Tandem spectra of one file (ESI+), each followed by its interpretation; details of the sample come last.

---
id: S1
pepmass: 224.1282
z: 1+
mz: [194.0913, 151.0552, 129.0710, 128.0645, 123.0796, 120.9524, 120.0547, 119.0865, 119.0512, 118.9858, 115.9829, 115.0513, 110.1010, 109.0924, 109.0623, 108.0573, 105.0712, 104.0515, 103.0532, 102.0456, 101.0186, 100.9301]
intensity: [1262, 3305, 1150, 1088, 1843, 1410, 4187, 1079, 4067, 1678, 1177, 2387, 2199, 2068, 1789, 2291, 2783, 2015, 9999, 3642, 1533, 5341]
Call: Tentative composition C12H18NO3+. Some main peaks are unassigned, so the spectrum may be mixed. Elutes at 14.9 min.

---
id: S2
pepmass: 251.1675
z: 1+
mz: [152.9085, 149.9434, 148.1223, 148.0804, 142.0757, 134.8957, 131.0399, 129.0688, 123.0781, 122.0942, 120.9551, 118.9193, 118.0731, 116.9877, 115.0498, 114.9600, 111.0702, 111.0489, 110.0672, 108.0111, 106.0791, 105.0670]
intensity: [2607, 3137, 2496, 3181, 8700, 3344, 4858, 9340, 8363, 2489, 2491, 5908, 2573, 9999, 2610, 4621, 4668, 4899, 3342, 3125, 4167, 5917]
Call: No confident formula. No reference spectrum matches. Elutes at 14.8 min.

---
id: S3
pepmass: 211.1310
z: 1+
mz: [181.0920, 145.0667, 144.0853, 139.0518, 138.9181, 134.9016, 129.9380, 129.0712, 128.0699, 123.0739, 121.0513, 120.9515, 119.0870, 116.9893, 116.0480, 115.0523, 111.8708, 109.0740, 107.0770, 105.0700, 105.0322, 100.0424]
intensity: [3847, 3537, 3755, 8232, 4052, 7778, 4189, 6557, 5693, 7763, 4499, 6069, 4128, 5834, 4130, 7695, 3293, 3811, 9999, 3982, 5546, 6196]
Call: Low-mass fragments fit 105.0700 C8H9+. No confident formula. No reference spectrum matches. Elutes at 15.0 min.

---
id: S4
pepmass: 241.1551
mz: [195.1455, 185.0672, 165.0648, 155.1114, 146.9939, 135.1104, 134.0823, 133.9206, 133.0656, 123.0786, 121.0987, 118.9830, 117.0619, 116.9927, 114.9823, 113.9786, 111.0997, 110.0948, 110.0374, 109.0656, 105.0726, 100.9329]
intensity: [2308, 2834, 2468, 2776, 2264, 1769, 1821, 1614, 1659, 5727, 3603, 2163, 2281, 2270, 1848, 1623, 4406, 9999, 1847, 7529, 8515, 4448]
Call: Tentative composition C12H21N2O3+. Some main peaks are unassigned, so the spectrum may be mixed. Elutes at 15.1 min.

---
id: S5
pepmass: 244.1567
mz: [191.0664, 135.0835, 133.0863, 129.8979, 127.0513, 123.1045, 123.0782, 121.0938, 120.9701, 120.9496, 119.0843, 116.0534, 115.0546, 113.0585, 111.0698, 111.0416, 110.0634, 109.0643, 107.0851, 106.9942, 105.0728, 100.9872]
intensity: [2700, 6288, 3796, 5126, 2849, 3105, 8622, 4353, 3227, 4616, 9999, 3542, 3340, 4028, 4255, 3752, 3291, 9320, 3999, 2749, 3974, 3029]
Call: Low-mass fragments fit 107.0851 C8H11+. No confident formula. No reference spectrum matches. Elutes at 14.8 min.

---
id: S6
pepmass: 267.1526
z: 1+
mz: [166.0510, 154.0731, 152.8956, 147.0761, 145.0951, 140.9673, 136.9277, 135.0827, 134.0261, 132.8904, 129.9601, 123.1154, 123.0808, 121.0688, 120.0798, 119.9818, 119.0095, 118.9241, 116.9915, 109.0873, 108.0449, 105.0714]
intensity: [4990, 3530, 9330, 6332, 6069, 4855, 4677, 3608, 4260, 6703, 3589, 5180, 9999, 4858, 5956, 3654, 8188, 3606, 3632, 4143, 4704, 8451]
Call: Low-mass fragments fit 108.0449 C6H6NO+. No confident formula. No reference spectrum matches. Elutes at 14.9 min.

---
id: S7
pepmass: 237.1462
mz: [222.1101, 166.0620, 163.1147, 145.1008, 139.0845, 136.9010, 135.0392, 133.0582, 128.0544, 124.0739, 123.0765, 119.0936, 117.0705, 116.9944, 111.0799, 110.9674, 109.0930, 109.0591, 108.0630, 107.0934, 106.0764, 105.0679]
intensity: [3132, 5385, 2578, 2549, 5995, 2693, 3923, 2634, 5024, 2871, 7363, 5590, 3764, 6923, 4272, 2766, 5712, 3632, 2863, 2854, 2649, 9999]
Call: Tentative composition C12H22NaO3+. Some main peaks are unassigned, so the spectrum may be mixed. Elutes at 14.9 min.

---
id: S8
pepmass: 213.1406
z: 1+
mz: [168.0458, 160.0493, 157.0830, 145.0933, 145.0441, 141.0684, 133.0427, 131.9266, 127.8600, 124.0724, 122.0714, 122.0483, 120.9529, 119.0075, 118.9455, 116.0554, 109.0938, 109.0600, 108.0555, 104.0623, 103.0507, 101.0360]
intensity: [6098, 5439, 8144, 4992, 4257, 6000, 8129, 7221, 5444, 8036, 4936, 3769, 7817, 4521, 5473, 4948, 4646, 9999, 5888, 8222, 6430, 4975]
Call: No confident formula. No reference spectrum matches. Elutes at 14.8 min.

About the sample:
Listed for the study as a whole: rat, mouse
Acquired on: 6530 QTOF/MS
Preparation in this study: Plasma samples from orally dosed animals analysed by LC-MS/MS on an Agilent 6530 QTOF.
Sample metadata: material: plasma; time: 1 h
Study: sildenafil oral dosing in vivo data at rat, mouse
Tags: sildenafil, in vivo, oral dosing, rat, mouse
